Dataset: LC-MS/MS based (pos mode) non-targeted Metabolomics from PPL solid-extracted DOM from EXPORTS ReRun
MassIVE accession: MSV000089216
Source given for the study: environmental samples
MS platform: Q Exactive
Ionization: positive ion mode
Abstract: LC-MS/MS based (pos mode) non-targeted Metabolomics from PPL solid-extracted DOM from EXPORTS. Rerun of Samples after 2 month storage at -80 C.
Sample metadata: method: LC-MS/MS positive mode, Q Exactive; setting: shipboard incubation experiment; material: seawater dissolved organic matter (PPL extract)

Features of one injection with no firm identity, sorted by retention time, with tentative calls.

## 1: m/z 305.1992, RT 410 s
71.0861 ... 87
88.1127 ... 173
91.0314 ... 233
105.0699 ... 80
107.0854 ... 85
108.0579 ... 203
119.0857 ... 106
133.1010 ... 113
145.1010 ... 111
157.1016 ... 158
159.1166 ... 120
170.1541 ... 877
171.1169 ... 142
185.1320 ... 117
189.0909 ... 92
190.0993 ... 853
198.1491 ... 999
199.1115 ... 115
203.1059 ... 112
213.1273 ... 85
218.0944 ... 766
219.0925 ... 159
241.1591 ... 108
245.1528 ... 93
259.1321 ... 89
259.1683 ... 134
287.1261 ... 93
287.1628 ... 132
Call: Small ions: 171.1169 C13H15+, 170.1541 C10H20NO+, 157.1016 C12H13+, 133.1010 C10H13+, 119.0857 C9H11+, 107.0854 C8H11+, 105.0699 C8H9+, 88.1127 C5H14N+, 71.0861 C5H11+. No formula scored well. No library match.

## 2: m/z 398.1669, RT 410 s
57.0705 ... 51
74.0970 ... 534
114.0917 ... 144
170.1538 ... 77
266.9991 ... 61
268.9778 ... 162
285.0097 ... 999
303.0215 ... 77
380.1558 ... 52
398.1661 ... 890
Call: Likely siloxane background ion.

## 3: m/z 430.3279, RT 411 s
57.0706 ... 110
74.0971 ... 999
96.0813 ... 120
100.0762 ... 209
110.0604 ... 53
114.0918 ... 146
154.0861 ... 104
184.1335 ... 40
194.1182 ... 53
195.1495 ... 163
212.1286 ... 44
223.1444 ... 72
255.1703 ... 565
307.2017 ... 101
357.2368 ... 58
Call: Small ions: 114.0918 C6H12NO+, 110.0604 C6H8NO+, 100.0762 C5H10NO+, 96.0813 C6H10N+, 74.0971 C4H12N+. Ranked ion formulas (unconfirmed): C22H44N3O5+ (79% of fragment height). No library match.

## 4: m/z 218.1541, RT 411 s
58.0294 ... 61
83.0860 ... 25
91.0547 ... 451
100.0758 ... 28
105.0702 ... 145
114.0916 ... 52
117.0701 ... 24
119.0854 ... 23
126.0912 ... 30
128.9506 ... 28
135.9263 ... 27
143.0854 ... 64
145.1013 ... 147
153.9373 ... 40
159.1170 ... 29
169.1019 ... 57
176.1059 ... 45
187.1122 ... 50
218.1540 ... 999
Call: Likely formula C14H19NO ([M+H]+, ion C14H20NO+).
Peaks: 218.1540 C14H20NO+ (precursor); 187.1122 C13H15O+ (CH5N lost); 169.1019 C13H13+ (CH7NO lost); 159.1170 C12H15+ (C2H5NO lost); 145.1013 C11H13+ (C3H7NO lost); 143.0854 C11H11+ (C3H9NO lost); 126.0912 C7H12NO+ (C7H8 lost); 119.0854 C9H11+ (C5H9NO lost); 117.0701 C9H9+; 114.0916 C6H12NO+; 105.0702 C8H9+; 100.0758 C5H10NO+; 91.0547 C7H7+; 83.0860 C6H11+; 58.0294 C2H4NO+

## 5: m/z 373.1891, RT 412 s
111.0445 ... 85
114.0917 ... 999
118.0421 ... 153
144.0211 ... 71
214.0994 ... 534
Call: Small ions: 114.0917 C6H12NO+, 111.0445 C6H7O2+. No formula scored well. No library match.

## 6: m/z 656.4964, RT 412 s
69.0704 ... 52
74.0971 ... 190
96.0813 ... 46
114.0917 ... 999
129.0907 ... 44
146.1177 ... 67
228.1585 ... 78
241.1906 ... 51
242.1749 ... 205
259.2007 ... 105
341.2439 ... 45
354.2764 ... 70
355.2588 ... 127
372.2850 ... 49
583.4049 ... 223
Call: Small ions: 146.1177 C7H16NO2+, 114.0917 C6H12NO+, 74.0971 C4H12N+, 69.0704 C5H9+. No formula scored well. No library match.

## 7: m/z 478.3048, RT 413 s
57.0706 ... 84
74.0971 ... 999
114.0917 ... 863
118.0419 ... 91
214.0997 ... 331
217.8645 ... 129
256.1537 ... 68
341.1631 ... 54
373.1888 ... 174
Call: Small ions: 114.0917 C6H12NO+, 74.0971 C4H12N+, 57.0706 C4H9+. No formula scored well. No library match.

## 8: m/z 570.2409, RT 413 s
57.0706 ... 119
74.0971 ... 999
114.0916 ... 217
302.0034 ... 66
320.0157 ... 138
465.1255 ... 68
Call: Small ions: 114.0916 C6H12NO+, 74.0971 C4H12N+. No formula scored well. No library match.

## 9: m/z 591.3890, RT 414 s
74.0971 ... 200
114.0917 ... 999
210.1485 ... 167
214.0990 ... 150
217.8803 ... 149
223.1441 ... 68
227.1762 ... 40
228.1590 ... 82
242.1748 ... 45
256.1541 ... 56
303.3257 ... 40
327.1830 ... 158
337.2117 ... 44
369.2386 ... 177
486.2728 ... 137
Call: Small ions: 114.0917 C6H12NO+, 74.0971 C4H12N+. No formula scored well. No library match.

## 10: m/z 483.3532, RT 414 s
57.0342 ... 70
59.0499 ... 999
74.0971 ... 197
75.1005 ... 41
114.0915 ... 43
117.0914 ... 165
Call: Likely PPG (8), CC(O)COC(C)COC(C)COC(C)COC(C)COC(C)COC(C)COC(C)CO or a close isomer (C24H50O9, [M+H]+).
Peaks: 117.0914 C6H13O2+; 59.0499 C3H7O+; 57.0342 C3H5O+
Possible structures for C24H50O9 [M+H]+ (probability): PPG (8), CC(O)COC(C)COC(C)COC(C)COC(C)COC(C)COC(C)COC(C)CO (42%); CC(O)COC(C)COC(C)COC(C)COCC(C)OCC(C)OCC(C)OCC(C)O (6%); not listed (52%)

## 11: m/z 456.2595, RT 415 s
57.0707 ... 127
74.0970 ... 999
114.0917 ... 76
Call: Small ions: 114.0917 C6H12NO+, 74.0970 C4H12N+. Ranked ion formulas (unconfirmed): C23H38NO8+ (57% of fragment height). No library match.

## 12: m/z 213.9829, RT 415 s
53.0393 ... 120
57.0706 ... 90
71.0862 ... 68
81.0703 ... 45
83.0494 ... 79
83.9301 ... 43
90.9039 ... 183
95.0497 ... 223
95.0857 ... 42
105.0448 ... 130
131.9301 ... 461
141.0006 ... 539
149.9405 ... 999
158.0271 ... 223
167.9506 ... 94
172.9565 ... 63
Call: Likely inorganic or metal-containing ion. A better scan would help confirm this.

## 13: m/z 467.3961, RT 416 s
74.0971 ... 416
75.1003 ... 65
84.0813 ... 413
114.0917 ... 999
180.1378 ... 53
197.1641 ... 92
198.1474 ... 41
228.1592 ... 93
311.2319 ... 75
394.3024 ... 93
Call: Small ions: 114.0917 C6H12NO+, 84.0813 C5H10N+, 74.0971 C4H12N+. Commonly read as 84.0813 (lysine or pipecolate immonium), though other structures fit. Ranked ion formulas (unconfirmed): C26H51N4O3+ (72% of fragment height). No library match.

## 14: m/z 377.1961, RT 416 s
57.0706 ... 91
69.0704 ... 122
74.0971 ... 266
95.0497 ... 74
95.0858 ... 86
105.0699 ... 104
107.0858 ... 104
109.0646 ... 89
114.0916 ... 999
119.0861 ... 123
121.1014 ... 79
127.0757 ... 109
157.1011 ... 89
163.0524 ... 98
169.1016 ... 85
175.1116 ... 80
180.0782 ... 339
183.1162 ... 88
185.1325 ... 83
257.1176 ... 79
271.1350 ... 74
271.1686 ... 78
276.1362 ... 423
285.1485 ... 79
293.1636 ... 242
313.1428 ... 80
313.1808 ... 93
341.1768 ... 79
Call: Best ion formula, uncertain: C21H29O6+.

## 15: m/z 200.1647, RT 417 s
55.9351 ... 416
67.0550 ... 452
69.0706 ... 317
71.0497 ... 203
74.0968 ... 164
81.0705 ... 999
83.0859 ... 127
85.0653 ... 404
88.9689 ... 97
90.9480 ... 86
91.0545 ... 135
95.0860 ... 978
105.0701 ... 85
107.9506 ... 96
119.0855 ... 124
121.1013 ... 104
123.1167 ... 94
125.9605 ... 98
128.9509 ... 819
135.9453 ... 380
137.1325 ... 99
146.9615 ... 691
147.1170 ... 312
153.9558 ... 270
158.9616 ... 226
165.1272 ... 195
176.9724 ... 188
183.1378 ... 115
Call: Best ion formula, uncertain: C11H22NO2+.
Peaks: 183.1378 C11H19O2+ (NH3 lost); 165.1272 C11H17O+ (H2O + NH3 lost); 147.1170 C11H15+ (2 H2O + NH3 lost); 137.1325 C10H17+ (CH5NO2 lost); 123.1167 C9H15+ (C2H7NO2 lost); 121.1013 C9H13+ (C2H9NO2 lost); 119.0855 C9H11+ (C2H11NO2 lost); 105.0701 C8H9+ (C3H13NO2 lost); 95.0860 C7H11+; 91.0545 C7H7+; 85.0653 C5H9O+; 83.0859 C6H11+; 81.0705 C6H9+; 71.0497 C4H7O+; 69.0706 C5H9+; 67.0550 C5H7+

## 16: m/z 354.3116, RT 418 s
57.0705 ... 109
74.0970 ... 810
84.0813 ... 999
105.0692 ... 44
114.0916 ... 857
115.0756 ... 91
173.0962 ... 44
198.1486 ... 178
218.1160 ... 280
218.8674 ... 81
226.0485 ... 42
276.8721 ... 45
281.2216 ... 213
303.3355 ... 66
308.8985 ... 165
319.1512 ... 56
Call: Ranked ion formulas (unconfirmed): C20H40N3O2+ (53% of fragment height). The first would be C20H39N3O2 as [M+H]+. Under C20H40N3O2+: fragment formulas: 198.1486 C11H20NO2+, 173.0962 C12H13O+, 115.0756 C6H11O2+, 114.0916 C6H12NO+, 105.0692 C8H9+, 84.0813 C5H10N+, 74.0970 C4H12N+, 57.0705 C4H9+. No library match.

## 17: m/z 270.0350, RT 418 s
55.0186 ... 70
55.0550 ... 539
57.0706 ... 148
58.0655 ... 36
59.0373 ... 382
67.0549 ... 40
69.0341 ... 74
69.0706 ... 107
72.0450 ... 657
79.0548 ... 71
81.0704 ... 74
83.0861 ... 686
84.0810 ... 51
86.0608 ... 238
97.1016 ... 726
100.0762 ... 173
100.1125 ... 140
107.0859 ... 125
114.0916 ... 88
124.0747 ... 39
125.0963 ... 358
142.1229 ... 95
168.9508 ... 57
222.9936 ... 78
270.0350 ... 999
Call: Small ions: 72.0450 C3H6NO+, 69.0706 C5H9+, 69.0341 C4H5O+, 67.0549 C5H7+, 57.0706 C4H9+. No formula scored well. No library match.

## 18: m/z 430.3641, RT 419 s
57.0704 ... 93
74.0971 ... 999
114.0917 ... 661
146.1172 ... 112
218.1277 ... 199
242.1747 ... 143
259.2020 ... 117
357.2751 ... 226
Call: Ranked ion formulas (unconfirmed): C23H48N3O4+ (69% of fragment height). The first would be C23H47N3O4 as [M+H]+. Under C23H48N3O4+: fragments: 357.2751 C19H37N2O4+, 259.2020 C13H27N2O3+, 242.1747 C13H24NO3+, 146.1172 C7H16NO2+, 114.0917 C6H12NO+, 74.0971 C4H12N+, 57.0704 C4H9+. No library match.

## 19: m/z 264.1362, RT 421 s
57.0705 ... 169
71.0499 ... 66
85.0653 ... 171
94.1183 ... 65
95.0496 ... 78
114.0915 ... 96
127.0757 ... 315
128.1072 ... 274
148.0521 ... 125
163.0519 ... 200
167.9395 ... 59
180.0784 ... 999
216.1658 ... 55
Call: Small ions: 128.1072 C7H14NO+, 127.0757 C7H11O2+, 114.0915 C6H12NO+, 95.0496 C6H7O+, 85.0653 C5H9O+, 71.0499 C4H7O+, 57.0705 C4H9+. Ranked ion formulas (unconfirmed): C11H23NO4P+ (86% of fragment height). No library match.
